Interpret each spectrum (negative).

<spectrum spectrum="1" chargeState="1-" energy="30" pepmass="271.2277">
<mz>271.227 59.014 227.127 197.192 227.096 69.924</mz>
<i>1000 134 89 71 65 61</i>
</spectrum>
Tentative composition C16H31O3-. The spectrum may be mixed. It comes off at 163 s.

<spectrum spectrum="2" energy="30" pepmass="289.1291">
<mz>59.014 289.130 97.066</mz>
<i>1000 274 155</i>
<label>"C2H3O2-" "C13H21O7- (precursor)" "C6H9O- (loss of C7H12O6)"</label>
</spectrum>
Tentative composition C13H21O7-. (p = 0.90). It comes off at 163 s.

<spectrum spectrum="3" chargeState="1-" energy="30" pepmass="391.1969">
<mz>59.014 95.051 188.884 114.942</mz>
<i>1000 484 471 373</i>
<label>"C2H3O2-" "C6H7O-" "" ""</label>
</spectrum>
Tentative composition C18H31O9-. (p = 0.72). It comes off at 163 s.

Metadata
Sample origin: Caenorhabditis elegans
Mass spectrometer: Thermo Orbitrap ID-X Tribrid
Material: whole worms (day 1 adults)
Genotype: osm-8(dr170) mutant
Time: day 1 adult
Medium: NGM plates with OP50, 51 mM NaCl
Method: negative mode lipidomics, C18
This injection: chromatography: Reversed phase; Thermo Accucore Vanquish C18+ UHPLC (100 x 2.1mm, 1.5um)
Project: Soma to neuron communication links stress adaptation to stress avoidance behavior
